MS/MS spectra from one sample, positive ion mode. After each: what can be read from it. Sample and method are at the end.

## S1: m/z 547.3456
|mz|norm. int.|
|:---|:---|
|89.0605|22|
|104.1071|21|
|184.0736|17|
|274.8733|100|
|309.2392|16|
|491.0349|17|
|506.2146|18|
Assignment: Tentative composition C26H52NaO10+. Another ion of the same compound would help confirm this. RT 16.1 min.

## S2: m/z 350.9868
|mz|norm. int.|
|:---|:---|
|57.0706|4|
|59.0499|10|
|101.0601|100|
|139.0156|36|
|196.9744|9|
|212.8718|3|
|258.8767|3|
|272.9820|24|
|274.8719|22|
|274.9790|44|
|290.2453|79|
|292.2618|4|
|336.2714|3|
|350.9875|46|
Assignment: Tentative composition C9H18Cl3NaO4P+. The selected precursor is its M+2 isotope peak. RT 16.1 min.

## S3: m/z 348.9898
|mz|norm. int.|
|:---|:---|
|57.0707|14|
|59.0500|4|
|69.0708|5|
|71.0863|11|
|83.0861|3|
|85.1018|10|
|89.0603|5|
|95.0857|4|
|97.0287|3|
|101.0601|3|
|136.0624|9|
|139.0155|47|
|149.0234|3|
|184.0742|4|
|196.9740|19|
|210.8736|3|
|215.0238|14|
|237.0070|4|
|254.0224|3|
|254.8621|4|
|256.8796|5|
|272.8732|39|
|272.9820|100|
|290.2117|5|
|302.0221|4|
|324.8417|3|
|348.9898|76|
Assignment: Likely Tris(1-chloro-2-propyl)phosphate, CC(CCl)OP(=O)(OC(C)CCl)OC(C)CCl or a close isomer (C9H18Cl3O4P, [M+Na]+). Class: Organic phosphoric acids and derivatives. RT 16.1 min.
Candidates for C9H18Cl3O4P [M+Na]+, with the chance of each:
  Tris(1-chloro-2-propyl)phosphate, CC(CCl)OP(=O)(OC(C)CCl)OC(C)CCl, p=0.47
  Tris(3-chloropropyl) phosphate, O=P(OCCCCl)(OCCCCl)OCCCCl, p=0.09
  Tris(2-chloropropyl) phosphate, CC(Cl)COP(=O)(OCC(C)Cl)OCC(C)Cl, p=0.06
  bis(1-chloropropan-2-yl) 2-chloropropyl phosphate, CC(Cl)COP(=O)(OC(C)CCl)OC(C)CCl, p=0.05
  not listed, p=0.33
Annotated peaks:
  57.0707 C4H9+
  69.0708 C5H9+
  71.0863 C5H11+
  85.1018 C6H13+
  272.9820 C6H13Cl2NaO4P+ (C3H5Cl lost)
  348.9898 C9H18Cl3NaO4P+ (precursor)

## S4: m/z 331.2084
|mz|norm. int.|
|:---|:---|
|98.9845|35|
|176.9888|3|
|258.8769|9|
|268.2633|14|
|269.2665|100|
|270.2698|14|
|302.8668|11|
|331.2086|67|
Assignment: Composition C15H32NaO6+; not identified further. Another ion of the same compound would help confirm this. Some main peaks are unassigned, so the spectrum may be mixed. RT 16.1 min.

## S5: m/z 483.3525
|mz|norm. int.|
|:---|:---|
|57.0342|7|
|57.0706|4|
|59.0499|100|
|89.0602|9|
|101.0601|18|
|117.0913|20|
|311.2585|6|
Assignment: [M+H]+ of C24H50O9; best candidate, uncertain: PPG (8), CC(O)COC(C)COC(C)COC(C)COC(C)COC(C)COC(C)COC(C)CO. Class: Organooxygen compounds. RT 16.1 min.
Candidates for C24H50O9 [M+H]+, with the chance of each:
  PPG (8), CC(O)COC(C)COC(C)COC(C)COC(C)COC(C)COC(C)COC(C)CO, p=0.57
  not listed, p=0.43
Annotated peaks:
  57.0342 C3H5O+
  59.0499 C3H7O+
  89.0602 C4H9O2+
  101.0601 C5H9O2+
  117.0913 C6H13O2+

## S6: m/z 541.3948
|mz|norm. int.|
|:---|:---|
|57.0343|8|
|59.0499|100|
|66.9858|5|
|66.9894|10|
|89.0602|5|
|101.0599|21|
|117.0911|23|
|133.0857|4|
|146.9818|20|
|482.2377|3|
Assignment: Likely PPG (9), CC(O)COC(C)COC(C)COC(C)COC(C)COC(C)COC(C)COC(C)COC(C)CO or a close isomer (C27H56O10, [M+H]+). Class: Organooxygen compounds. RT 16.1 min.
Candidates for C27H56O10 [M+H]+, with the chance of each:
  PPG (9), CC(O)COC(C)COC(C)COC(C)COC(C)COC(C)COC(C)COC(C)COC(C)CO, p=0.44
  not listed, p=0.56
Annotated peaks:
  57.0343 C3H5O+
  59.0499 C3H7O+
  89.0602 C4H9O2+
  101.0599 C5H9O2+
  117.0911 C6H13O2+
  133.0857 C6H13O3+

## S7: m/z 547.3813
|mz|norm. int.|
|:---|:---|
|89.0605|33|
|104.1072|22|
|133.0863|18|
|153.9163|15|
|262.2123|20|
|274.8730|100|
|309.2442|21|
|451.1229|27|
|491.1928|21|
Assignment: Fragments with one fitting formula: 133.0863 C6H13O3+, 104.1072 C5H14NO+, 89.0605 C4H9O2+. No formula scored well. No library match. RT 16.1 min.

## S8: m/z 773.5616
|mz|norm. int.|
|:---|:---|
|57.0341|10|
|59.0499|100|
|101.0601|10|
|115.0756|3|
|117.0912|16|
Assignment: [M+H]+ of C39H80O14, probably CC(O)COC(C)COC(C)COC(C)COC(C)COC(C)COC(C)COC(C)COC(C)COC(C)COC(C)COC(C)COC(C)CO. Class: Organooxygen compounds. RT 16.1 min.
Candidates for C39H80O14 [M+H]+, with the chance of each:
  CC(O)COC(C)COC(C)COC(C)COC(C)COC(C)COC(C)COC(C)COC(C)COC(C)COC(C)COC(C)COC(C)CO, p=0.77
  not listed, p=0.23
Annotated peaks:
  57.0341 C3H5O+
  59.0499 C3H7O+
  101.0601 C5H9O2+
  117.0912 C6H13O2+

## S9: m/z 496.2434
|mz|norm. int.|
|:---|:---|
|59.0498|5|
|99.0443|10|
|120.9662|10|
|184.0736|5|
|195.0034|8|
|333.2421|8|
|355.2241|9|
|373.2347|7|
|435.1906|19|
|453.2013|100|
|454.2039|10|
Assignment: Ion C23H40NNaO7P+, likely [M+Na]+ of C23H40NO7P; structure open. Class: Glycerophospholipids. RT 16.1 min.
Annotated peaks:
  59.0498 C3H7O+
  99.0443 C5H7O2+
  195.0034 C3H9NaO6P+
  333.2421 C19H34NaO3+ (C4H6NO4P lost)
  435.1906 C21H33NaO6P+ (C2H7NO lost)
  453.2013 C21H35NaO7P+ (C2H5N lost)

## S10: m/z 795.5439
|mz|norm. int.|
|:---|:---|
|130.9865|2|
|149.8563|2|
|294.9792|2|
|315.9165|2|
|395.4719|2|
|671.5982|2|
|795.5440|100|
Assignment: Tentative composition C39H80NaO14+. Another ion of the same compound would help confirm this. RT 16.2 min.

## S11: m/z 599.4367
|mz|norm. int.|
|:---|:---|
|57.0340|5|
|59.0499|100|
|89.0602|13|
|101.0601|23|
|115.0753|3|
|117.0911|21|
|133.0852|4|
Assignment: Tentatively CC(O)COC(C)COC(C)COC(C)COC(C)COCC(C)OCC(C)OCC(C)OCC(C)OCC(C)O or a related isomer (C30H62O11, [M+H]+). Class: Organooxygen compounds. RT 16.2 min.
Candidates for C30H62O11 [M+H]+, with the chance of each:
  PPG (10), CC(O)COC(C)COC(C)COC(C)COC(C)COC(C)COC(C)COC(C)COC(C)COC(C)CO, p=0.30
  CC(O)COC(C)COC(C)COC(C)COC(C)COCC(C)OCC(C)OCC(C)OCC(C)OCC(C)O, p=0.13
  not listed, p=0.57
Annotated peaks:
  57.0340 C3H5O+
  59.0499 C3H7O+
  89.0602 C4H9O2+
  101.0601 C5H9O2+
  117.0911 C6H13O2+

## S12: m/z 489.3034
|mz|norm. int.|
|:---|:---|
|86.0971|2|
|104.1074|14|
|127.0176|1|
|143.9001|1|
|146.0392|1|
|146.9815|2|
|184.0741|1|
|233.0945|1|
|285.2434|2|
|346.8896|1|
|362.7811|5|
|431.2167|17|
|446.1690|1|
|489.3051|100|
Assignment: Fragments with one fitting formula: 104.1074 C5H14NO+, 86.0971 C5H12N+. No formula scored well. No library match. RT 16.2 min.

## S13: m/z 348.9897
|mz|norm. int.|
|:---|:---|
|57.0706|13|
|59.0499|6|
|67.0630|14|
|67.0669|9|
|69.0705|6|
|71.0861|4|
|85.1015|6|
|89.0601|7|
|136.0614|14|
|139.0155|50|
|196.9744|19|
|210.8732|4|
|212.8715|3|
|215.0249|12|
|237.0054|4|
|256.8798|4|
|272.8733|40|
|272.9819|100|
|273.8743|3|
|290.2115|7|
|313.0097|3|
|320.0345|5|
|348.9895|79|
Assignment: Likely Tris(1-chloro-2-propyl)phosphate, CC(CCl)OP(=O)(OC(C)CCl)OC(C)CCl or a close isomer (C9H18Cl3O4P, [M+Na]+). Class: Organic phosphoric acids and derivatives. RT 16.2 min.
Candidates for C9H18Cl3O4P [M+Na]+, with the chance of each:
  Tris(1-chloro-2-propyl)phosphate, CC(CCl)OP(=O)(OC(C)CCl)OC(C)CCl, p=0.47
  Tris(3-chloropropyl) phosphate, O=P(OCCCCl)(OCCCCl)OCCCCl, p=0.09
  Tris(2-chloropropyl) phosphate, CC(Cl)COP(=O)(OCC(C)Cl)OCC(C)Cl, p=0.06
  bis(1-chloropropan-2-yl) 2-chloropropyl phosphate, CC(Cl)COP(=O)(OC(C)CCl)OC(C)CCl, p=0.05
  not listed, p=0.33
Annotated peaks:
  57.0706 C4H9+
  59.0499 C3H7O+
  69.0705 C5H9+
  71.0861 C5H11+
  85.1015 C6H13+
  272.9819 C6H13Cl2NaO4P+ (C3H5Cl lost)
  348.9895 C9H18Cl3NaO4P+ (precursor)

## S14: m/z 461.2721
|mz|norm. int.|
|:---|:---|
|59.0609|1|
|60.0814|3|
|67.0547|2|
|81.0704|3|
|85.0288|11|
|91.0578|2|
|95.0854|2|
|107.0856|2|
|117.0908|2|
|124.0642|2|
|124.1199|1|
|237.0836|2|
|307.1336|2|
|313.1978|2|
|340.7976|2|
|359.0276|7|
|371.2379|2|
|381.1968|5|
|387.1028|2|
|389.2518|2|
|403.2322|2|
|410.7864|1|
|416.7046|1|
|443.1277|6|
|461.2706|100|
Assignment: Reads as siloxane background ion. This scan alone may not settle the call. RT 16.2 min.

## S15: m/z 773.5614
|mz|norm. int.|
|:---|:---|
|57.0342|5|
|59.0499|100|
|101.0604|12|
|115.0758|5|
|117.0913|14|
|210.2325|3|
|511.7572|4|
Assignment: [M+H]+ of C39H80O14, probably CC(O)COC(C)COC(C)COC(C)COC(C)COC(C)COC(C)COC(C)COC(C)COC(C)COC(C)COC(C)COC(C)CO. RT 16.2 min.
Candidates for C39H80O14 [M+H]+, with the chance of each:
  CC(O)COC(C)COC(C)COC(C)COC(C)COC(C)COC(C)COC(C)COC(C)COC(C)COC(C)COC(C)COC(C)CO, p=0.77
  not listed, p=0.23
Annotated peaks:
  57.0342 C3H5O+
  59.0499 C3H7O+
  101.0604 C5H9O2+
  115.0758 C6H11O2+
  117.0913 C6H13O2+

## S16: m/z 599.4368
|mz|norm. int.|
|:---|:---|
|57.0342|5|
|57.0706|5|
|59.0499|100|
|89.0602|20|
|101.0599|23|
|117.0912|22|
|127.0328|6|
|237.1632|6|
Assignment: Tentatively CC(O)COC(C)COC(C)COC(C)COC(C)COCC(C)OCC(C)OCC(C)OCC(C)OCC(C)O or a related isomer (C30H62O11, [M+H]+). Class: Organooxygen compounds. RT 16.3 min.
Candidates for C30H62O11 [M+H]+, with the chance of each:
  PPG (10), CC(O)COC(C)COC(C)COC(C)COC(C)COC(C)COC(C)COC(C)COC(C)COC(C)CO, p=0.30
  CC(O)COC(C)COC(C)COC(C)COC(C)COCC(C)OCC(C)OCC(C)OCC(C)OCC(C)O, p=0.13
  not listed, p=0.57
Annotated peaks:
  57.0342 C3H5O+
  57.0706 C4H9+
  59.0499 C3H7O+
  89.0602 C4H9O2+
  101.0599 C5H9O2+
  117.0912 C6H13O2+

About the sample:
Organism: Bathymodiolus childressi
Mass spectrometer: Q Exactive
Preparation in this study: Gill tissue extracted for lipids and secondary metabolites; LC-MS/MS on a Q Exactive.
Sample metadata: material: gill tissue
Study: Bathymodiolus comp
Tags: metabolomics
